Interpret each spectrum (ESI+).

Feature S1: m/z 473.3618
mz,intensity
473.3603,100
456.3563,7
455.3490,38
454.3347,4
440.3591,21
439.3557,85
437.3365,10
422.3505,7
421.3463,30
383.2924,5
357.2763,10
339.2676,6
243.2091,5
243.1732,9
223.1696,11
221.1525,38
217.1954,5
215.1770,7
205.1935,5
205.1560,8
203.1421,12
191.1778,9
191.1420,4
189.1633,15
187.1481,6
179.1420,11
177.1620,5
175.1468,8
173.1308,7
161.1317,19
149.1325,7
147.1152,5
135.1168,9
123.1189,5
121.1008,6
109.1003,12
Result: Ion formula C30H49O4+; adduct and structure open. Confidence 1.00. tR 6.2 min.
Peak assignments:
  109.1003 C8H13+
  135.1168 C10H15+
  147.1152 C11H15+
  173.1308 C13H17+
  175.1468 C13H19+
  177.1620 C13H21+
  179.1420 C12H19O+
  187.1481 C14H19+
  189.1633 C14H21+
  191.1420 C13H19O+
  191.1778 C14H23+
  203.1421 C14H19O+
  205.1935 C15H25+
  217.1954 C16H25+
  221.1525 C14H21O2+
  243.1732 C17H23O+
  243.2091 C18H27+
  339.2676 C24H35O+
  357.2763 C24H37O2+
  383.2924 C26H39O2+ (loss of C4H10O2)
  455.3490 C30H47O3+ (loss of H2O)
  473.3603 C30H49O4+ precursor

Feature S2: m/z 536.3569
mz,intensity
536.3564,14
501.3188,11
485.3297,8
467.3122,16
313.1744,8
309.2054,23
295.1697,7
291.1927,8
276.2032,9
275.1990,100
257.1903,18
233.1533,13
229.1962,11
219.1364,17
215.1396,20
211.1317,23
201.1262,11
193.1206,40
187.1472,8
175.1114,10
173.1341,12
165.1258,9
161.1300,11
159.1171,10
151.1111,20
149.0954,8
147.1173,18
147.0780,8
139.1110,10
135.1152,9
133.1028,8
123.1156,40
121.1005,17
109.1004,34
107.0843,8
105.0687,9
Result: C30H50NO7+; most likely C30H46O7 as [M+NH4]+. No structure assigned. Confidence 0.81. tR 6.2 min.
Peak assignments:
  105.0687 C8H9+
  107.0843 C8H11+
  109.1004 C8H13+
  123.1156 C9H15+
  135.1152 C10H15+
  139.1110 C9H15O+
  149.0954 C10H13O+
  151.1111 C10H15O+
  159.1171 C12H15+
  165.1258 C11H17O+
  175.1114 C12H15O+
  187.1472 C14H19+
  193.1206 C12H17O2+
  201.1262 C14H17O+
  211.1317 C12H19O3+
  219.1364 C14H19O2+
  233.1533 C15H21O2+
  257.1903 C18H25O+
  275.1990 C18H27O2+
  291.1927 C18H27O3+
  309.2054 C18H29O4+
  501.3188 C30H45O6+ (loss of H2O + NH3)
  536.3564 C30H50NO7+ precursor

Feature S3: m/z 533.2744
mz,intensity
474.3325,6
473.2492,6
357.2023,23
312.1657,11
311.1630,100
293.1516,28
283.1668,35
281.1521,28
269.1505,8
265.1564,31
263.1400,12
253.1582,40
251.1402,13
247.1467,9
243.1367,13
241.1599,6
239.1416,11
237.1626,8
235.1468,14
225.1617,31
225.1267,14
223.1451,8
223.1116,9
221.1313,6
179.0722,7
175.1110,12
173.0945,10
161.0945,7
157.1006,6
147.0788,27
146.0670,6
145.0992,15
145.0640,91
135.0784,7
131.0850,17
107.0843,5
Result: Tentative composition C29H41O9+. Confidence 0.79. tR 6.2 min.
Peak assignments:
  107.0843 C8H11+
  131.0850 C10H11+
  145.0640 C10H9O+
  147.0788 C10H11O+
  157.1006 C12H13+
  161.0945 C11H13O+
  173.0945 C12H13O+
  175.1110 C12H15O+
  221.1313 C17H17+
  223.1116 C16H15O+
  225.1267 C16H17O+
  225.1617 C17H21+
  235.1468 C18H19+
  237.1626 C18H21+
  239.1416 C17H19O+
  243.1367 C16H19O2+
  247.1467 C19H19+
  253.1582 C18H21O+
  265.1564 C19H21O+
  281.1521 C19H21O2+
  283.1668 C19H23O2+
  293.1516 C20H21O2+
  311.1630 C20H23O3+
  357.2023 C22H29O4+
  473.2492 C27H37O7+ (loss of C2H4O2)

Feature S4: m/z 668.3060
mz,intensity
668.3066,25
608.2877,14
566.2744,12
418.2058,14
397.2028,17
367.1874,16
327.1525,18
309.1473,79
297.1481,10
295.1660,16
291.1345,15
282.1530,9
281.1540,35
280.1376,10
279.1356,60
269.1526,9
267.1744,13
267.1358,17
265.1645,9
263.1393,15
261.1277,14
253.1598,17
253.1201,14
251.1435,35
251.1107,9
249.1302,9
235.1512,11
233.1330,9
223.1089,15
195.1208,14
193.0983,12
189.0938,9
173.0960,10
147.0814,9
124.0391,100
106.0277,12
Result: Tentative composition C36H46NO11+. Confidence 0.64. tR 6.3 min.
Peak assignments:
  106.0277 C6H4NO+
  124.0391 C6H6NO2+
  173.0960 C12H13O+
  195.1208 C8H19O5+
  251.1107 C10H19O7+
  253.1201 C17H17O2+
  261.1277 C19H17O+
  265.1645 C12H25O6+
  267.1358 C18H19O2+
  267.1744 C19H23O+
  269.1526 C18H21O2+
  279.1356 C19H19O2+
  281.1540 C19H21O2+
  282.1530 C11H24NO7+
  297.1481 C19H21O3+
  309.1473 C20H21O3+
  367.1874 C23H27O4+
  397.2028 C17H33O10+
  418.2058 C19H32NO9+
  566.2744 C32H40NO8+
  668.3066 C36H46NO11+ precursor

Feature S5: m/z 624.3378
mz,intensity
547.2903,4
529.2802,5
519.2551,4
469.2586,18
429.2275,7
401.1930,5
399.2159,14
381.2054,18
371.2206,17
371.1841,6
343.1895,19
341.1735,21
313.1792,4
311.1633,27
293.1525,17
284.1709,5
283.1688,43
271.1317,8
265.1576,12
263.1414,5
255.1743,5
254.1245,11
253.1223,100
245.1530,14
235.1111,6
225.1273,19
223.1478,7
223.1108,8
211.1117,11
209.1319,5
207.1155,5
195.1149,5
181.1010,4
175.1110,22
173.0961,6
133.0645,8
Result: C32H50NO11+; most likely C32H46O11 as [M+NH4]+. No structure assigned. Confidence 0.89. tR 6.3 min.
Peak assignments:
  133.0645 C9H9O+
  173.0961 C12H13O+
  175.1110 C12H15O+
  181.1010 C14H13+
  195.1149 C15H15+
  207.1155 C16H15+
  209.1319 C16H17+
  211.1117 C15H15O+
  223.1108 C16H15O+
  223.1478 C17H19+
  225.1273 C16H17O+
  235.1111 C17H15O+
  245.1530 C16H21O2+
  253.1223 C17H17O2+
  255.1743 C18H23O+
  263.1414 C19H19O+
  265.1576 C19H21O+
  271.1317 C17H19O3+
  283.1688 C19H23O2+
  293.1525 C20H21O2+
  311.1633 C20H23O3+
  313.1792 C20H25O3+
  341.1735 C21H25O4+
  343.1895 C21H27O4+
  371.1841 C22H27O5+
  371.2206 C23H31O4+
  399.2159 C24H31O5+
  401.1930 C23H29O6+
  429.2275 C25H33O6+
  529.2802 C30H41O8+ (loss of C2H9NO3)

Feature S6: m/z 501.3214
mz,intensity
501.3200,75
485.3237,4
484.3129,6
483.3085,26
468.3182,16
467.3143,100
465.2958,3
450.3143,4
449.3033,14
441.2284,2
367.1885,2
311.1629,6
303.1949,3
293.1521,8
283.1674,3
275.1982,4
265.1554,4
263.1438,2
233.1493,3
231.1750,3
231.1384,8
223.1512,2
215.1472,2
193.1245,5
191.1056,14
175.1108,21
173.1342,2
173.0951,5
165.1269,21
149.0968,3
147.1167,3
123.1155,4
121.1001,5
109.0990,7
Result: Tentative composition C30H45O6+. tR 6.3 min.

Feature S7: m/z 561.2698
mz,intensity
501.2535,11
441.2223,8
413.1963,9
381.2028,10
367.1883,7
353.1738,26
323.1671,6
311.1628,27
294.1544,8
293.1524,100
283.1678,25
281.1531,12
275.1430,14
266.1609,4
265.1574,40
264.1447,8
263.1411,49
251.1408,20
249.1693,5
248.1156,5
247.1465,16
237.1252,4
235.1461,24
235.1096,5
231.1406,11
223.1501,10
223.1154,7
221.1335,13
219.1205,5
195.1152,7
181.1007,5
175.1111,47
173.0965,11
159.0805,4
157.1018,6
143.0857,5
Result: C30H41O10+; most likely C30H40O10 as [M+H]+. No structure assigned. Confidence 0.88. tR 6.3 min.
Peak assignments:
  143.0857 C11H11+
  159.0805 C11H11O+
  175.1111 C12H15O+
  181.1007 C14H13+
  195.1152 C15H15+
  219.1205 C10H19O5+
  223.1154 C9H19O6+
  235.1096 C17H15O+
  235.1461 C18H19+
  237.1252 C17H17O+
  247.1465 C19H19+
  249.1693 C12H25O5+
  251.1408 C18H19O+
  263.1411 C19H19O+
  265.1574 C19H21O+
  275.1430 C20H19O+
  281.1531 C19H21O2+
  283.1678 C19H23O2+
  293.1524 C20H21O2+
  311.1628 C20H23O3+
  323.1671 C14H27O8+
  353.1738 C22H25O4+
  367.1883 C23H27O4+
  381.2028 C24H29O4+
  413.1963 C24H29O6+

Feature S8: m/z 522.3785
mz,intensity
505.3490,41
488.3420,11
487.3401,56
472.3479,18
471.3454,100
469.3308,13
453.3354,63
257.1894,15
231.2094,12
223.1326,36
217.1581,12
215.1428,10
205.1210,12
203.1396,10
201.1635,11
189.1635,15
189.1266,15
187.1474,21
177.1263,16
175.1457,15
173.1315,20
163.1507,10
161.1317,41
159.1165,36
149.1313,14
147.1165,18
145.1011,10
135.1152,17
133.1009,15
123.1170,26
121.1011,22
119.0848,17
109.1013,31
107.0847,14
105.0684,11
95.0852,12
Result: Ion formula C30H52NO6+; adduct and structure open. Confidence 0.99. tR 6.3 min.
Peak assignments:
  95.0852 C7H11+
  105.0684 C8H9+
  107.0847 C8H11+
  109.1013 C8H13+
  119.0848 C9H11+
  123.1170 C9H15+
  145.1011 C11H13+
  147.1165 C11H15+
  159.1165 C12H15+
  173.1315 C13H17+
  177.1263 C12H17O+
  187.1474 C14H19+
  189.1266 C13H17O+
  189.1635 C14H21+
  201.1635 C15H21+
  205.1210 C13H17O2+
  215.1428 C15H19O+
  217.1581 C15H21O+
  223.1326 C13H19O3+
  231.2094 C17H27+
  257.1894 C18H25O+
  469.3308 C30H45O4+ (loss of 2 H2O + NH3)
  487.3401 C30H47O5+ (loss of H2O + NH3)
  505.3490 C30H49O6+ (loss of NH3)

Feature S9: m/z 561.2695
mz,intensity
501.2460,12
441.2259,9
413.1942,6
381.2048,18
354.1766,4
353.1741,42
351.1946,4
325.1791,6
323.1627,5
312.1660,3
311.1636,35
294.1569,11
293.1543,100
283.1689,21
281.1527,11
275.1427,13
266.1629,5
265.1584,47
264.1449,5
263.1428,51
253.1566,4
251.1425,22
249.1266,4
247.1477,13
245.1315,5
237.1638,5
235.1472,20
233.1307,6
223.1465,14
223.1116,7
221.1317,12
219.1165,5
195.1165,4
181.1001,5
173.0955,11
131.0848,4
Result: C30H41O10+; most likely C30H40O10 as [M+H]+. No structure assigned. Confidence 0.90. tR 6.4 min.
Peak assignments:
  173.0955 C12H13O+
  181.1001 C14H13+
  195.1165 C15H15+
  219.1165 C17H15+
  221.1317 C17H17+
  223.1116 C16H15O+
  223.1465 C17H19+
  233.1307 C18H17+
  235.1472 C18H19+
  237.1638 C18H21+
  245.1315 C19H17+
  247.1477 C19H19+
  249.1266 C18H17O+
  251.1425 C18H19O+
  263.1428 C19H19O+
  265.1584 C19H21O+
  275.1427 C20H19O+
  281.1527 C19H21O2+
  283.1689 C19H23O2+
  311.1636 C20H23O3+
  323.1627 C21H23O3+
  325.1791 C21H25O3+
  351.1946 C23H27O3+
  353.1741 C22H25O4+
  381.2048 C24H29O4+
  413.1942 C24H29O6+
  441.2259 C26H33O6+
  501.2460 C28H37O8+ (loss of C2H4O2)

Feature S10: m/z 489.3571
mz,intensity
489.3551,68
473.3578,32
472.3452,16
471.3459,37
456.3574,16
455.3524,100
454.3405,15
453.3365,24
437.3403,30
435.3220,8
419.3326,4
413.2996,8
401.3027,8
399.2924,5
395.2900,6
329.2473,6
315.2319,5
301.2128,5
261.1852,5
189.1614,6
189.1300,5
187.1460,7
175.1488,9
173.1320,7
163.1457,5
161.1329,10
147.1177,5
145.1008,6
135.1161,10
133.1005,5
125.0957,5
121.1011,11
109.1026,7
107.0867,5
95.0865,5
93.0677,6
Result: Ion formula C30H49O5+; adduct and structure open. tR 6.4 min.

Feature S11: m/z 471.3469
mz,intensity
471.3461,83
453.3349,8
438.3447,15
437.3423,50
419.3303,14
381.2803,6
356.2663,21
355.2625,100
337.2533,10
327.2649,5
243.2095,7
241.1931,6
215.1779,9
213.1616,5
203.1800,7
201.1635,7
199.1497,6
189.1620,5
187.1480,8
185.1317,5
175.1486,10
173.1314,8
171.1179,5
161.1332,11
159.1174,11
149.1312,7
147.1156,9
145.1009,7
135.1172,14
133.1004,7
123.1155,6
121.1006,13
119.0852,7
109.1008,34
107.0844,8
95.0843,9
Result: Ion formula C30H47O4+; adduct and structure open. tR 6.4 min.

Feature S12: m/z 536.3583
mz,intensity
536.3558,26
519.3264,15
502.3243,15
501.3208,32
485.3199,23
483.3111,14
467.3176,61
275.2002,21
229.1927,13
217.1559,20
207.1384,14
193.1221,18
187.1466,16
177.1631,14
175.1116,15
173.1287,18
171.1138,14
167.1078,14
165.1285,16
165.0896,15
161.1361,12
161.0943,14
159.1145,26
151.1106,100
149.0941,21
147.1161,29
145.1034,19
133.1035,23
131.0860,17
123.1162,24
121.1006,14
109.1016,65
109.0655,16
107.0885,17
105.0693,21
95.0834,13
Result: Tentative composition C30H50NO7+. Confidence 0.78. tR 6.5 min.
Peak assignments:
  105.0693 C8H9+
  109.1016 C8H13+
  123.1162 C9H15+
  147.1161 C11H15+
  151.1106 C10H15O+
  165.0896 C10H13O2+
  175.1116 C12H15O+
  177.1631 C13H21+
  187.1466 C14H19+
  193.1221 C12H17O2+
  229.1927 C17H25+
  275.2002 C18H27O2+
  483.3111 C30H43O5+ (loss of 2 H2O + NH3)
  501.3208 C30H45O6+ (loss of H2O + NH3)
  519.3264 C30H47O7+ (loss of NH3)
  536.3558 C30H50NO7+ precursor

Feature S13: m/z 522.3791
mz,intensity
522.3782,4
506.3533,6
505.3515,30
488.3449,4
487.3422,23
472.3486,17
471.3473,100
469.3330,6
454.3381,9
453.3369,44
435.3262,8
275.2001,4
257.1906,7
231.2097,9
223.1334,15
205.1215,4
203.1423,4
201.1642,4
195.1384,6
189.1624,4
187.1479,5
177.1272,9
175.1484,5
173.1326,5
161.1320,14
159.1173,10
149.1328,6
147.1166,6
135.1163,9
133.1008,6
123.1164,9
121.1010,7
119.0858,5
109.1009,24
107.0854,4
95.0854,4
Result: C30H52NO6+; most likely C30H48O6 as [M+NH4]+. No structure assigned. tR 6.5 min.

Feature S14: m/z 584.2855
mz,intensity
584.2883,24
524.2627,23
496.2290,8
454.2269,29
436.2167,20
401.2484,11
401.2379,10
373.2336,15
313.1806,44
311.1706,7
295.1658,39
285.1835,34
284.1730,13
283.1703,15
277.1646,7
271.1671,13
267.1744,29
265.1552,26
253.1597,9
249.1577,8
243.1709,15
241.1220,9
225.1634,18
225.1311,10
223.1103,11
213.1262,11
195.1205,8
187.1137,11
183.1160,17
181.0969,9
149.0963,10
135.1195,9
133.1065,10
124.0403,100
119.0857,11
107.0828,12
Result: Mass differences fit C2H4O2 to 524.2627. By mass alone: 149.0963 C10H13O+, 119.0857 C9H11+. Formula: undetermined. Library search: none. tR 6.5 min.

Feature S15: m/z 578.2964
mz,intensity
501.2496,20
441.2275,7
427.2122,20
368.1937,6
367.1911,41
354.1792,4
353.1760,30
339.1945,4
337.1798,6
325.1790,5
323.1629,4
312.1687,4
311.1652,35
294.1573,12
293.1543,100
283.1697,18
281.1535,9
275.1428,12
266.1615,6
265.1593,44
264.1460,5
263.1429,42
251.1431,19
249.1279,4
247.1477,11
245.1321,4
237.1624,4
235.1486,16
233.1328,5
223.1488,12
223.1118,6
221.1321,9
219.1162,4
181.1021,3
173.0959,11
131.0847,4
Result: Tentative composition C30H44NO10+. Another ion of the same compound would help confirm this. tR 6.6 min.

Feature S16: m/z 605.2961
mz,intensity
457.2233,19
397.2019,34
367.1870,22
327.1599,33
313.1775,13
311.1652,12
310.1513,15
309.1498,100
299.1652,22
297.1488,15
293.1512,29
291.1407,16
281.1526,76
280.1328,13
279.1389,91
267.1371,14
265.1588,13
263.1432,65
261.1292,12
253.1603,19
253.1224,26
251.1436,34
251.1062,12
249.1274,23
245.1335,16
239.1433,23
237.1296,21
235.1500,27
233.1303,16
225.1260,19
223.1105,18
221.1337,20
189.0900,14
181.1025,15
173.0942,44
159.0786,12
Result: C32H45O11+; most likely C32H44O11 as [M+H]+. No structure assigned. tR 6.6 min.

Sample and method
Organism or sample type: Euphorbia myrsinites
Acquired on: Maxis II q-TOF
Preparation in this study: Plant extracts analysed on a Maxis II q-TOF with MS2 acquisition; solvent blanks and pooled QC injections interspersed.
Study: Various plant parts
MassIVE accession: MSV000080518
